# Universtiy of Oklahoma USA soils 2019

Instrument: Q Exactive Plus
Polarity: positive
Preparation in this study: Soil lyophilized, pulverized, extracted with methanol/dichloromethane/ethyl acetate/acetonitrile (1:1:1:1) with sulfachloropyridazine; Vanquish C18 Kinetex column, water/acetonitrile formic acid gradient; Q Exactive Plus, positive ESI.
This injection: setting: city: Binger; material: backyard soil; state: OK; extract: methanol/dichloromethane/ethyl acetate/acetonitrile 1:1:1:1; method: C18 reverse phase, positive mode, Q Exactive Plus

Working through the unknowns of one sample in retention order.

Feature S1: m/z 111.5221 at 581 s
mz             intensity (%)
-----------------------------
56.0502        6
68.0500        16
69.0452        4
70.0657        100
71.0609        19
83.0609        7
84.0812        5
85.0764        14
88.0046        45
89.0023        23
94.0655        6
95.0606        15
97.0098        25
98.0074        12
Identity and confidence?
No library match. No confident formula.

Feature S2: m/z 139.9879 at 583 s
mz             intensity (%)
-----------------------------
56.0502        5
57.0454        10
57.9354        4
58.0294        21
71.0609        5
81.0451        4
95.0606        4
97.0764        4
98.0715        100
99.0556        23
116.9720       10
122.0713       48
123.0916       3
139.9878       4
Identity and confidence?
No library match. No confident formula.

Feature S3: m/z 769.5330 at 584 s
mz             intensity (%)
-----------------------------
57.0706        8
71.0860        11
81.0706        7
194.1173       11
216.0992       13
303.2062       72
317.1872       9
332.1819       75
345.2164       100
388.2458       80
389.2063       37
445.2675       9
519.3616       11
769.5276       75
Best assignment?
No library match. No confident formula. By mass alone: 81.0706 C6H9+, 71.0860 C5H11+, 57.0706 C4H9+.

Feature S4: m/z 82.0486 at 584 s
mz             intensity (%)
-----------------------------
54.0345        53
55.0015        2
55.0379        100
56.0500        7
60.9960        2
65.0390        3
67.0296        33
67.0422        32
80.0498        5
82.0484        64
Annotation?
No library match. No confident formula. Mass differences fit HCN to 55.0379.

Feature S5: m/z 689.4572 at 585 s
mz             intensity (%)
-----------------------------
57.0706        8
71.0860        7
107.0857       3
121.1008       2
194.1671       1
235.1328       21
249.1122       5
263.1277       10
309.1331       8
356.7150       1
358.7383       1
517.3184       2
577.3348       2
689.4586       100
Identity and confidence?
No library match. No confident formula. By mass alone: 121.1008 C9H13+, 107.0857 C8H11+, 71.0860 C5H11+, 57.0706 C4H9+.

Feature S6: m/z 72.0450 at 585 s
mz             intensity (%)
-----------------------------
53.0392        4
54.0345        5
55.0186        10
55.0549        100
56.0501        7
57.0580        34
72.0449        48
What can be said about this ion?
Ion formula C3H6NO+; adduct and structure open. This scan alone may not settle the call.

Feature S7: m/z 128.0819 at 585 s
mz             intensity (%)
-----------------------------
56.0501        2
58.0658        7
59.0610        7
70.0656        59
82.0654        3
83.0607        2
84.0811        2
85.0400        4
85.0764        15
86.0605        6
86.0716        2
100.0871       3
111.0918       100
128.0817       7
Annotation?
Assigned ions: 85.0764 C4H9N2+, 70.0656 C4H8N+. Best ion formula, uncertain: C5H10N3O+. Much of the strong signal is not assigned to this ion.

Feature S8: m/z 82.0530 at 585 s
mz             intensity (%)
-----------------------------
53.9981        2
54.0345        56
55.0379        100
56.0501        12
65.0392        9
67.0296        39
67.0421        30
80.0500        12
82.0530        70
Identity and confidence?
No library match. No confident formula. By mass alone: 67.0296 C3H3N2+, 54.0345 C3H4N+.
